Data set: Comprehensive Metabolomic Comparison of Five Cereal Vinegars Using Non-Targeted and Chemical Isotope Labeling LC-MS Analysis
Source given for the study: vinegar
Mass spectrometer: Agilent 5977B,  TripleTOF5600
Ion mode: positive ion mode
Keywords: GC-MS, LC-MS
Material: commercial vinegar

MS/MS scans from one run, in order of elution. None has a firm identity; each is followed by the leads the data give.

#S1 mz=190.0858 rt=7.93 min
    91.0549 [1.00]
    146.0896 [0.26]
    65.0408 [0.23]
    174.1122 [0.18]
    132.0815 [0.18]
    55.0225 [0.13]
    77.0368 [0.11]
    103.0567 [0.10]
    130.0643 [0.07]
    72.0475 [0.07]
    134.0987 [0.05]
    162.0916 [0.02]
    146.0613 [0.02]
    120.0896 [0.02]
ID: Likely formula C11H11NO2 ([M+H]+, ion C11H12NO2+). (p = 0.78).
Assigned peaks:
m/z 132.0815 C9H10N+ loss of C2H2O2
m/z 130.0643 C9H8N+ loss of C2H4O2
m/z 91.0549 C7H7+ loss of C4H5NO2

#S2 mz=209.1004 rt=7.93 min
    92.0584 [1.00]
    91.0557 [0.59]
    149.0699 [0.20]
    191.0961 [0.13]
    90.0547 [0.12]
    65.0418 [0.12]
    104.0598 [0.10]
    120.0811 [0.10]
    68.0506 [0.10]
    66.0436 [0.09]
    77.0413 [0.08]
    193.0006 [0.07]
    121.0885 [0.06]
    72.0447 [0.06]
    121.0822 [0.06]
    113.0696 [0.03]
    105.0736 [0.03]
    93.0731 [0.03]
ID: By mass alone: 90.0547 C3H8NO2+, 72.0447 C3H6NO+, 68.0506 C4H6N+.

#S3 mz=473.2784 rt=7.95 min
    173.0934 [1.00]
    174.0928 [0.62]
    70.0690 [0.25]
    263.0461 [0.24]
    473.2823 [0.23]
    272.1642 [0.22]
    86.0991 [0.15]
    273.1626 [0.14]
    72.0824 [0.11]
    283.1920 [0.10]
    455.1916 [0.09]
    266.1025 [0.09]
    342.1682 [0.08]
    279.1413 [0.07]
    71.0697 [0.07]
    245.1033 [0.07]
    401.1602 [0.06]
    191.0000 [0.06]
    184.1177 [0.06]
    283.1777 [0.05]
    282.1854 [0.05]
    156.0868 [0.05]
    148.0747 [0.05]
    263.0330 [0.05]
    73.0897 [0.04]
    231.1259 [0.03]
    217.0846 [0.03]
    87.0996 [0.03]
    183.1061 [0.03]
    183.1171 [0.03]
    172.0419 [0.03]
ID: Likely formula C21H37N5O7 ([M+H]+, ion C21H38N5O7+). Class: Polypeptides. What was isolated is the M+1 isotope of that ion. (p = 0.86)

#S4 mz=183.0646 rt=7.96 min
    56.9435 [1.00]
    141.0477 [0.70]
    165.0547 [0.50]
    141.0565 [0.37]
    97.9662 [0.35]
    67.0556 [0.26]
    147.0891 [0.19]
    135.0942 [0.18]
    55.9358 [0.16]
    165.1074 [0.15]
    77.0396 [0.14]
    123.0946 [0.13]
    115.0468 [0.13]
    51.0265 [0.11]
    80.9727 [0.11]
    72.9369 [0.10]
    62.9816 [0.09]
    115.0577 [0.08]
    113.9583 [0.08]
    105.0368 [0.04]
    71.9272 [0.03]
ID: Mass differences fit H2O to 165.0547, HCl to 147.0891. By mass alone: 77.0396 C6H5+.

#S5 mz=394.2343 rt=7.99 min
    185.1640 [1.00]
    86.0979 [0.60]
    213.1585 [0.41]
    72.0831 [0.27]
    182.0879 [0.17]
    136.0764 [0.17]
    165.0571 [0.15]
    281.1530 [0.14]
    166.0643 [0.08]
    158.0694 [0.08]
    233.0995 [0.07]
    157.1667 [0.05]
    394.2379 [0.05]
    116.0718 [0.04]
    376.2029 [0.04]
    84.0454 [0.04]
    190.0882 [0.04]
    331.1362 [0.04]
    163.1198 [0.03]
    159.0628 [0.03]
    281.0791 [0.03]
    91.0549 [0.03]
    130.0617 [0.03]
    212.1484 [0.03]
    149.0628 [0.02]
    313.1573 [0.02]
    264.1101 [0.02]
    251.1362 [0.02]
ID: Likely formula C20H31N3O5 ([M+H]+, ion C20H32N3O5+). Class: Polypeptides. (p = 0.94).
Assigned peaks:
m/z 394.2379 C20H32N3O5+ precursor
m/z 281.1530 C19H21O2+ loss of CH11N3O3
m/z 185.1640 C10H21N2O+
m/z 166.0643 C12H8N+
m/z 165.0571 C12H7N+•
m/z 136.0764 C8H10NO+
m/z 116.0718 C5H10NO2+
Chance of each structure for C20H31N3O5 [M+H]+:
6% Ile-Val-Tyr, CCC(C)C(N)C(=O)NC(C(=O)NC(Cc1ccc(O)cc1)C(=O)O)C(C)C
5% Val-Ile-Tyr, CCC(C)C(NC(=O)C(N)C(C)C)C(=O)NC(Cc1ccc(O)cc1)C(=O)O
89% none of these

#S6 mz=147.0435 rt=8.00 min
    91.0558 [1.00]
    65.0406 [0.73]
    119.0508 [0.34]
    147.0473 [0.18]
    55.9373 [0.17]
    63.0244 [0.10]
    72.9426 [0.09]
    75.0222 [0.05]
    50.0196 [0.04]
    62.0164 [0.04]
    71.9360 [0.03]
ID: Ion formula probably C9H7O2+. This spectrum alone may not be enough to confirm it. Some main peaks are unassigned, so the spectrum may be mixed.

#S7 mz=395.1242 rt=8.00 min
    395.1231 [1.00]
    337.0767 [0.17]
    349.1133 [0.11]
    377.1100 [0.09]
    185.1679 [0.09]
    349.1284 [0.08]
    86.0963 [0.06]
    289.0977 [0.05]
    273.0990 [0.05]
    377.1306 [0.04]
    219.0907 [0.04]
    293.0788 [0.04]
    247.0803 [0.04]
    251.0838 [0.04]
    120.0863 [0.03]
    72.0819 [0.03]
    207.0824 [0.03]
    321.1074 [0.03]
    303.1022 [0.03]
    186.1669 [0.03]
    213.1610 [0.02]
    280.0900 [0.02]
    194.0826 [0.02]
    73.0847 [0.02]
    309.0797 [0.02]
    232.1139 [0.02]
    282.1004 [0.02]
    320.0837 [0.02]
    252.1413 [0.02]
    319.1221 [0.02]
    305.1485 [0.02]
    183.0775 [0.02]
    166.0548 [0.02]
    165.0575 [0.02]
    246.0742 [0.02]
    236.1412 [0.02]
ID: Ion formula probably C21H19N2O6+. This scan alone may not settle the call.

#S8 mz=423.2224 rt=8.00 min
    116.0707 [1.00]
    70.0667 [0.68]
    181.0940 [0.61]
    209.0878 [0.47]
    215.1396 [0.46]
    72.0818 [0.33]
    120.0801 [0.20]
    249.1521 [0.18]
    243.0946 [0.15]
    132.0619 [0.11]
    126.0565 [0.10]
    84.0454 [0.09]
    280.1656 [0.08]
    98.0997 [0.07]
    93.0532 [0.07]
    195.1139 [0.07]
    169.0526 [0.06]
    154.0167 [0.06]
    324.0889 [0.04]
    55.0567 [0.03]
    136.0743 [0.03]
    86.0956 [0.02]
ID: By mass alone: 116.0707 C5H10NO2+, 84.0454 C4H6NO+, 72.0818 C4H10N+.

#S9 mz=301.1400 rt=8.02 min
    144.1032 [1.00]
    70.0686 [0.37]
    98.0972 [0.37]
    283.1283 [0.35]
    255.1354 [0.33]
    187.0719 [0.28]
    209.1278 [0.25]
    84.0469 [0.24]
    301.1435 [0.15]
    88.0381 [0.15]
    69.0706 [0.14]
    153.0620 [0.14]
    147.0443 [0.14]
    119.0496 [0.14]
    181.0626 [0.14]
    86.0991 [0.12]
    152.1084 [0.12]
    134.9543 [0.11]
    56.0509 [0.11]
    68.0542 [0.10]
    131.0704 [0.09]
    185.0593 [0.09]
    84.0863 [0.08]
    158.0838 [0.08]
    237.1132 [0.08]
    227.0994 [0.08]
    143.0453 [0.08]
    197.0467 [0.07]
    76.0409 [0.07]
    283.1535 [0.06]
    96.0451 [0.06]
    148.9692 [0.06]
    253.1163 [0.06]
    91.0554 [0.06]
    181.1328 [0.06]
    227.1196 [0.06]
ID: Ion formula probably C13H21N2O6+. (p = 0.54).
Assigned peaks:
m/z 283.1283 C13H19N2O5+ loss of H2O
m/z 255.1354 C12H19N2O4+ loss of CH2O2
m/z 209.1278 C11H17N2O2+ loss of C2H4O4
m/z 187.0719 C7H11N2O4+ loss of C6H10O2
m/z 185.0593 C12H9O2+ loss of CH12N2O4
m/z 181.1328 C10H17N2O+ loss of C3H4O5
m/z 147.0443 C9H7O2+ loss of C4H14N2O4
m/z 144.1032 C7H14NO2+ loss of C6H7NO4
m/z 143.0453 C5H7N2O3+ loss of C8H14O3
m/z 131.0704 C6H11O3+ loss of C7H10N2O3
m/z 119.0496 C8H7O+ loss of C5H14N2O5
m/z 98.0972 C6H12N+
m/z 96.0451 C5H6NO+
m/z 91.0554 C7H7+
m/z 69.0706 C5H9+
Chance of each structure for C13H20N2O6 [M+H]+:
19% CCOC(=O)C(C)CC(NC(=O)C1CCC(=O)N1)C(=O)O
7% CCOC(=O)CC(C)C(NC(=O)C1CCC(=O)N1)C(=O)O
74% none of these

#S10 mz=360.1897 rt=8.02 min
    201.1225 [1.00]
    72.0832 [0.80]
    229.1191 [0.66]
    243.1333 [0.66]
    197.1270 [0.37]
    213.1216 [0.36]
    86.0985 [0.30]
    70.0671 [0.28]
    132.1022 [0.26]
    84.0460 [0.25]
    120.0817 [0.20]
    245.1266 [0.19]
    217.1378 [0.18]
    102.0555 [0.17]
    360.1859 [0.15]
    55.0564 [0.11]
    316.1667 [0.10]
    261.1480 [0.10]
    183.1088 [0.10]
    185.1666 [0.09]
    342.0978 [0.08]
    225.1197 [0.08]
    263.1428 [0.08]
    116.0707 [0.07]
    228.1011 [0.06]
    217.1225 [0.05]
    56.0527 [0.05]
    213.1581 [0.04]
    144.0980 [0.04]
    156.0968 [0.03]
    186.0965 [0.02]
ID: Tentatively Pro-Pro-Phe, O=C(O)C(Cc1ccccc1)NC(=O)C1CCCN1C(=O)C1CCCN1 or a related isomer (C19H25N3O4, [M+H]+). This scan alone may not settle the call. (p = 0.60).
Assigned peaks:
m/z 316.1667 C17H22N3O3+ loss of C2H4O
m/z 261.1480 C16H21O3+ loss of C3H5N3O
m/z 243.1333 C11H19N2O4+ loss of C8H7N
m/z 229.1191 C10H17N2O4+ loss of C9H9N
m/z 228.1011 C14H14NO2+ loss of C5H12N2O2
m/z 217.1225 C14H17O2+ loss of C5H9N3O2
m/z 201.1225 C9H17N2O3+ loss of C10H9NO
m/z 132.1022 C6H14NO2+
m/z 120.0817 C8H10N+
m/z 116.0707 C5H10NO2+
m/z 102.0555 C4H8NO2+
Chance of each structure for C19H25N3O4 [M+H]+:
60% Pro-Pro-Phe, O=C(O)C(Cc1ccccc1)NC(=O)C1CCCN1C(=O)C1CCCN1
40% none of these

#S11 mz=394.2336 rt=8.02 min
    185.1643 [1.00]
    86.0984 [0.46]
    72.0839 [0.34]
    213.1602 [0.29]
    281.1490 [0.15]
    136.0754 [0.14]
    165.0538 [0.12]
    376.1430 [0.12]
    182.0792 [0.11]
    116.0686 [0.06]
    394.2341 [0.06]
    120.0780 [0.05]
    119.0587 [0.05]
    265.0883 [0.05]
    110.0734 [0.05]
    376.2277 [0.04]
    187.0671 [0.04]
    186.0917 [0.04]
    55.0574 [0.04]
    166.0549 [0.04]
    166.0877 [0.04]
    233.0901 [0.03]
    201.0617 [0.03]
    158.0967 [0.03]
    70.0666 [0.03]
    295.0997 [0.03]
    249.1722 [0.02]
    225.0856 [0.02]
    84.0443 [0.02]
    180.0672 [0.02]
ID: Tentatively Leu-Val-Tyr, CC(C)CC(N)C(=O)NC(C(=O)NC(Cc1ccc(O)cc1)C(=O)O)C(C)C or a related isomer (C20H31N3O5, [M+H]+). (p = 0.52).
Assigned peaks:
m/z 394.2341 C20H32N3O5+ precursor
m/z 281.1490 C14H21N2O4+ loss of C6H11NO
m/z 213.1602 C11H21N2O2+ loss of C9H11NO3
m/z 186.0917 C12H12NO+
m/z 185.1643 C10H21N2O+
m/z 136.0754 C8H10NO+
Chance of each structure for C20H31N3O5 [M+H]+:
41% Leu-Val-Tyr, CC(C)CC(N)C(=O)NC(C(=O)NC(Cc1ccc(O)cc1)C(=O)O)C(C)C
12% Ile-Val-Tyr, CCC(C)C(N)C(=O)NC(C(=O)NC(Cc1ccc(O)cc1)C(=O)O)C(C)C
47% none of these

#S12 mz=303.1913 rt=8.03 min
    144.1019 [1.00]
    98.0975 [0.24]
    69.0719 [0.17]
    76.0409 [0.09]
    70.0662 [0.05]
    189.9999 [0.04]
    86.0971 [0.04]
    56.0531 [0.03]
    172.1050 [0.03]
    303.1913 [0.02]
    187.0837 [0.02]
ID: Candidate ion formulas, none certain: C14H27N2O5+ (score 0.34, explains 47%). By mass alone: 98.0975 C6H12N+.

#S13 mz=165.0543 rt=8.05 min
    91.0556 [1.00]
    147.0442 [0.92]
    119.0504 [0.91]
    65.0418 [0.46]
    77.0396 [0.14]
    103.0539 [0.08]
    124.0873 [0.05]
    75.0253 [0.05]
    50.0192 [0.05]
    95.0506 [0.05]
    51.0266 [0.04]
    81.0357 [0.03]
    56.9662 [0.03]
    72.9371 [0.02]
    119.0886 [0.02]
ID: Ion formula probably C9H9O3+. This spectrum alone may not be enough to confirm it. (p = 0.60).
Assigned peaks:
m/z 147.0442 C9H7O2+ loss of H2O
m/z 119.0504 C8H7O+ loss of CH2O2
m/z 103.0539 C8H7+ loss of CH2O3
m/z 77.0396 C6H5+ loss of C3H4O3

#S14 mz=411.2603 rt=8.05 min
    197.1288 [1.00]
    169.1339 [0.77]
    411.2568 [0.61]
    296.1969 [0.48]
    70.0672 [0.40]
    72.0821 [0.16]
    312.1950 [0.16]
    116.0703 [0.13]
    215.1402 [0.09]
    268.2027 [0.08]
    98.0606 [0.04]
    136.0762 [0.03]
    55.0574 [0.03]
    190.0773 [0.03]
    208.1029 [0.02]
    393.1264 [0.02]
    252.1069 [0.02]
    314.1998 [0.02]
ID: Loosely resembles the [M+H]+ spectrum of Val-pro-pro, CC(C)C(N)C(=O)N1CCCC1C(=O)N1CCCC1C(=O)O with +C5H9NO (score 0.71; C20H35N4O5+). By mass alone: 116.0703 C5H10NO2+.

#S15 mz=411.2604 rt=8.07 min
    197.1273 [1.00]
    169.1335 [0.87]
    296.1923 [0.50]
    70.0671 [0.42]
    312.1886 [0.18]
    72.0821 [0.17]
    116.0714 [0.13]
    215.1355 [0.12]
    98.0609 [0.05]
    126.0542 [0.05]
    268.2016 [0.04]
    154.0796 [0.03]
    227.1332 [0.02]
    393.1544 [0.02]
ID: By mass alone: 116.0714 C5H10NO2+, 98.0609 C5H8NO+.

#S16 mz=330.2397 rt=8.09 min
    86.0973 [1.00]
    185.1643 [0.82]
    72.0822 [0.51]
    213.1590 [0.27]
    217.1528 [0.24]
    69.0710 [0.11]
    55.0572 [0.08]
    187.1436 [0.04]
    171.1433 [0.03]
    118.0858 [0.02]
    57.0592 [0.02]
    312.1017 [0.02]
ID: Likely formula C16H31N3O4 ([M+H]+, ion C16H32N3O4+). (p = 0.98).
Assigned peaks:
m/z 213.1590 C11H21N2O2+ loss of C5H11NO2
m/z 185.1643 C10H21N2O+ loss of C6H11NO3
m/z 86.0973 C5H12N+
m/z 69.0710 C5H9+
Chance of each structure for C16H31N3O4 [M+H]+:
11% Leu-Val-Val, CC(C)CC(N)C(=O)NC(C(=O)NC(C(=O)O)C(C)C)C(C)C
5% Ile-Val-Val, CCC(C)C(N)C(=O)NC(C(=O)NC(C(=O)O)C(C)C)C(C)C
5% Val-Ile-Val, CCC(C)C(NC(=O)C(N)C(C)C)C(=O)NC(C(=O)O)C(C)C
3% Val-Leu-Val, CC(C)CC(NC(=O)C(N)C(C)C)C(=O)NC(C(=O)O)C(C)C
76% none of these
